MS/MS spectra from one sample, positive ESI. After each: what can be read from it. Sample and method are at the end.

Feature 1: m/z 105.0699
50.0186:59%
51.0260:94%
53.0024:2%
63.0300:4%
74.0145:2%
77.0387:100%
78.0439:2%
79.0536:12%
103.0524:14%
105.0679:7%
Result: Best ion formula, uncertain: C8H9+. This spectrum alone may not be enough to confirm it. Much of the strong signal is not assigned to this ion. RT = 11.5 min

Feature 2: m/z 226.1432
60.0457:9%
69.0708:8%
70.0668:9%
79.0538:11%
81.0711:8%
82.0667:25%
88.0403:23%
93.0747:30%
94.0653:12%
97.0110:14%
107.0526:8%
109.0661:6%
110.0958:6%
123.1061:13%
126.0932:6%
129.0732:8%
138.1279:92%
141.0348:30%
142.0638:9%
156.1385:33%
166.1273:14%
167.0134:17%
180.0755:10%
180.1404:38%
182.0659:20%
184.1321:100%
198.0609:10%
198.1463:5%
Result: Composition C12H20NO3+; not identified further. A better scan would help confirm this. RT = 11.5 min

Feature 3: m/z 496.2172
70.0671:2%
86.0947:1%
107.0453:3%
119.0450:2%
131.0463:3%
133.0679:1%
136.0542:4%
137.0639:6%
147.0409:7%
149.0581:5%
151.0750:5% [C9H11O2+]
153.0924:2%
163.0390:2%
165.0529:7%
167.0694:6% [C9H11O3+]
177.0560:8% [C10H9O3+]
179.0718:43% [C10H11O3+]
181.0888:4%
197.0803:5% [C10H13O4+]
197.1255:3%
209.0777:10%
209.0876:10%
213.1244:4%
225.0530:4%
225.0749:100% [C11H13O5+]
229.1551:6%
385.1303:7% [C21H21O7+]
417.1589:5%
Result: Likely formula C24H30O10 ([M+NH4]+, ion C24H34NO10+). Confidence 0.89. RT = 11.5 min

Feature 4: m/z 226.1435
53.0409:6%
58.9978:6%
68.0576:7%
69.0734:8%
82.0696:5%
84.0802:10% [C5H10N+]
88.0397:15% [C3H6NO2+]
95.0785:4%
105.0312:9%
108.0809:6% [C7H10N+]
109.1022:5% [C8H13+]
110.0930:8%
123.0224:11%
123.1027:6%
126.0939:6%
128.0712:8% [C6H10NO2+ (C6H10O lost)]
136.1139:5%
138.1279:100% [C9H16N+ (C3H4O3 lost)]
149.0957:10% [C10H13O+ (C2H7NO2 lost)]
155.0631:6%
163.1126:4% [C11H15O+ (CH5NO2 lost)]
166.1234:17% [C10H16NO+ (C2H4O2 lost)]
180.1417:26%
184.1334:95% [C10H18NO2+ (C2H2O lost)]
193.9971:13%
198.1449:19%
210.0259:7%
226.1447:8% [C12H20NO3+ precursor]
Result: Likely formula C12H19NO3 ([M+H]+, ion C12H20NO3+). Likely class: Carboxylic acids and derivatives. Confidence 0.77. RT = 11.5 min

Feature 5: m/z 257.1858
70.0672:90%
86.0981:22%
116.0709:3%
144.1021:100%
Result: Likely formula C13H24N2O3 ([M+H]+, ion C13H25N2O3+). Much of the strong signal is not assigned to this ion. RT = 11.5 min

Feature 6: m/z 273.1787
55.0580:18%
55.9356:4%
70.0665:4%
72.0824:85%
77.0400:7%
86.0932:33%
114.0910:23% [C6H12NO+]
132.0757:11%
132.1014:17% [C6H14NO2+]
142.0603:12%
156.0595:20%
156.0744:9%
157.0758:68% [C10H9N2+]
158.0831:86% [C10H10N2+•]
159.0900:100%
169.0725:3%
171.0877:34%
172.0968:13% [C8H14NO3+]
181.1118:3%
185.1124:42%
215.0795:15%
216.0786:22%
Result: Likely formula C13H24N2O4 ([M+H]+, ion C13H25N2O4+). A better scan would help confirm this. Confidence 0.73. RT = 11.3 min

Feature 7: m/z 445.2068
56.9651:8%
70.0651:23% [C4H8N+]
72.0825:4%
73.0436:32%
86.0972:9% [C5H12N+]
116.0707:100% [C5H10NO2+]
120.0799:88% [C8H10N+]
144.0796:63%
147.0571:6%
147.0674:24% [C7H7N4+]
155.0788:25%
171.0889:46% [C6H11N4O2+]
182.0512:7%
228.1216:30% [C9H16N4O3+•]
244.1388:31%
263.1571:33%
284.1706:8%
341.0122:19%
427.1259:21%
Result: Likely formula C22H28N4O6 ([M+H]+, ion C22H29N4O6+). Confidence 0.74. RT = 11.6 min.
Ranked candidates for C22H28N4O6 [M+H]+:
  14% CC(NC(=O)C1CCC(=O)N1)C(=O)NC(Cc1ccccc1)C(=O)N1CCCC1C(=O)O (in silico)
  86% not listed

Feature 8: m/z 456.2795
70.0678:38%
70.0755:13%
72.0826:4%
84.0421:9%
143.1221:30%
147.0693:12%
173.0897:100%
181.0531:7%
183.1158:10%
194.0407:21% [C4H8N3O6+]
200.0270:22%
200.1398:14% [C9H18N3O2+]
229.1570:81% [C14H19N3+•]
240.0471:8%
244.1236:60%
245.1156:32% [C13H15N3O2+•]
248.1399:32% [C13H18N3O2+]
254.0874:24% [C9H12N5O4+]
264.0968:17%
438.2443:32%
456.2824:33% [C21H38N5O6+ precursor]
Result: Likely formula C21H37N5O6 ([M+H]+, ion C21H38N5O6+). A better scan would help confirm this. Confidence 0.89. RT = 11.4 min

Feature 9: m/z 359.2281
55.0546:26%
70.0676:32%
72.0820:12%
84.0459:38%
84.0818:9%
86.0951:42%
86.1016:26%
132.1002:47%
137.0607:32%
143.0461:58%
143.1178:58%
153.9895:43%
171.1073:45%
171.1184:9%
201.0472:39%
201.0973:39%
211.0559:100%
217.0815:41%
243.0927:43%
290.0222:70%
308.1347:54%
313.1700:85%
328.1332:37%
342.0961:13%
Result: Best ion formula, uncertain: C16H31N4O5+. This spectrum alone may not be enough to confirm it. RT = 11.4 min

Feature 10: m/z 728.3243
70.0665:5%
84.0441:3% [C4H6NO+]
102.0557:4% [C4H8NO2+]
129.0651:6%
147.0776:5% [C5H11N2O3+]
166.0845:5%
181.0968:10% [C9H13N2O2+]
209.0925:14% [C10H13N2O3+]
240.0948:13%
258.1100:15%
263.1392:74% [C14H19N2O3+]
292.1275:5%
310.1429:4%
337.1451:4%
338.1331:14%
355.1627:21%
373.1924:6%
391.1894:4%
438.2019:10%
466.1931:61%
520.2281:4%
563.2469:7%
682.3167:4%
710.2902:6%
710.3251:4%
711.2819:4%
711.3175:4%
728.3254:100% [C35H50N7O6S2+ precursor]
Result: Best ion formula, uncertain: C35H50N7O6S2+. Confidence 0.53. RT = 11.6 min

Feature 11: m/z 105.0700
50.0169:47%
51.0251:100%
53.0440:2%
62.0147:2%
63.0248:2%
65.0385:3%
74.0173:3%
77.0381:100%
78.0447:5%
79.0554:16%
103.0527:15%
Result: Best ion formula, uncertain: C8H9+. This spectrum alone may not be enough to confirm it. Much of the strong signal is not assigned to this ion. RT = 11.5 min

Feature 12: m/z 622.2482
203.0753:1%
230.0895:1%
231.0715:2%
249.0838:2%
267.0984:1%
285.1189:1%
350.1446:5%
378.1411:3%
394.8945:1%
396.1529:16%
414.1714:1%
447.1940:1%
465.2093:1%
475.1967:3%
492.2198:1%
493.2051:46% [C24H30N4NaO6+]
511.2159:1%
576.2389:6%
604.2399:4% [C29H35N5NaO8+ (H2O lost)]
620.2588:1%
622.2465:100% [C29H37N5NaO9+ precursor]
Result: Likely formula C29H37N5O9 ([M+Na]+, ion C29H37N5NaO9+). Another ion of the same compound would help confirm this. Confidence 0.86. RT = 11.3 min

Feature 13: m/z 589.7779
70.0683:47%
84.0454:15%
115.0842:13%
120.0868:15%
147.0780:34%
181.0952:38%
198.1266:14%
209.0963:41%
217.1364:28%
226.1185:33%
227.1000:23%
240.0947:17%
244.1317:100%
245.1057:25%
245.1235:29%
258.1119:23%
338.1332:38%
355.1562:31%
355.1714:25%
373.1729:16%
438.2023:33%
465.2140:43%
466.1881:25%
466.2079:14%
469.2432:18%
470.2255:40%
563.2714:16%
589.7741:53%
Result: By mass alone: 84.0454 C4H6NO+. Often a marker: 84.0454 (glutamate or glutamine fragment); isomers are possible. RT = 11.3 min

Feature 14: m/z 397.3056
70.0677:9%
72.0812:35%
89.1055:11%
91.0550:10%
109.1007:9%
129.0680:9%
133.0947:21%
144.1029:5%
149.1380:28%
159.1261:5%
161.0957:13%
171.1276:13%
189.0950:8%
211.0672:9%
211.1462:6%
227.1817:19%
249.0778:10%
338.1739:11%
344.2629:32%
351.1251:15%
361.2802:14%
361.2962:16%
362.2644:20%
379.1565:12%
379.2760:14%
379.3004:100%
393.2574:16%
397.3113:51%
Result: By mass alone: 109.1007 C8H13+, 91.0550 C7H7+, 72.0812 C4H10N+. RT = 11.5 min

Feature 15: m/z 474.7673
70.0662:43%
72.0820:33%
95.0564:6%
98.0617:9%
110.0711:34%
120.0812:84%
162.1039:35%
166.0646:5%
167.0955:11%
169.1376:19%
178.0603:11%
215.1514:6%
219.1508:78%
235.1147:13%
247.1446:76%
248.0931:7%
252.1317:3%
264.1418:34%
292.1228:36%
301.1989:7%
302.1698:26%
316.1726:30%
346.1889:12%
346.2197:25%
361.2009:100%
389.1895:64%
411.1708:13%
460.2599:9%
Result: By mass alone: 120.0812 C8H10N+, 110.0711 C5H8N3+, 72.0820 C4H10N+, 70.0662 C4H8N+. Often a marker: 120.0812 (phenylalanine immonium), 110.0711 (histidine immonium), 70.0662 (proline immonium); isomers are possible. RT = 11.2 min

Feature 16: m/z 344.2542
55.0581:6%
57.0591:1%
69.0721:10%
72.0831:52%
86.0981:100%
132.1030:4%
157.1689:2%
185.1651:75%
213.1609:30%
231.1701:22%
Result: Best ion formula, uncertain: C17H34N3O4+. This spectrum alone may not be enough to confirm it. Much of the strong signal is not assigned to this ion. RT = 11.4 min

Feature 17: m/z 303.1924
55.0557:10%
69.0696:21% [C5H9+]
70.0698:4%
72.0852:25%
77.0454:9%
86.0978:77%
108.9954:10%
110.0603:3%
115.0548:11% [C9H7+]
118.0898:18%
128.9562:8%
131.0706:8% [C6H11O3+]
158.1174:100% [C8H16NO2+]
257.1401:16% [C13H21O5+ (CH6N2 lost)]
Result: Best ion formula, uncertain: C14H27N2O5+. A better scan would help confirm this. Confidence 0.55. RT = 11.5 min

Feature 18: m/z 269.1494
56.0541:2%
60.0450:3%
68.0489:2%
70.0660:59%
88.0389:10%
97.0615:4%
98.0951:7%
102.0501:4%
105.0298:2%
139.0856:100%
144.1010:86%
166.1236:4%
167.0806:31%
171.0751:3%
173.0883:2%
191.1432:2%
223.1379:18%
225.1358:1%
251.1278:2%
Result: By mass alone: 88.0389 C3H6NO2+, 70.0660 C4H8N+. Often a marker: 70.0660 (proline immonium); isomers are possible. RT = 11.3 min

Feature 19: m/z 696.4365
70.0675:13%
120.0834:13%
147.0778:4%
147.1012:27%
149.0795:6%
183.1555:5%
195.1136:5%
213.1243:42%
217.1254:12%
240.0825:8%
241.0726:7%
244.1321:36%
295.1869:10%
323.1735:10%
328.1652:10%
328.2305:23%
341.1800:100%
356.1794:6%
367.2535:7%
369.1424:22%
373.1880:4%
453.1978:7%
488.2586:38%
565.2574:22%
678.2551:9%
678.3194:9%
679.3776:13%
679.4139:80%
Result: Tentative formulas, best first: C35H67KN3O6S+ (score 0.09, explains 81%). Losses from the precursor: NH3 to 679.4139. RT = 11.5 min

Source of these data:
Source given for the study: vinegar
Instrument: Agilent 5977B,  TripleTOF5600
This injection: material: commercial vinegar
Data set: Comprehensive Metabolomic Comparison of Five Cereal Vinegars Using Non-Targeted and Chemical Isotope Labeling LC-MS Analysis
Tags: GC-MS, LC-MS
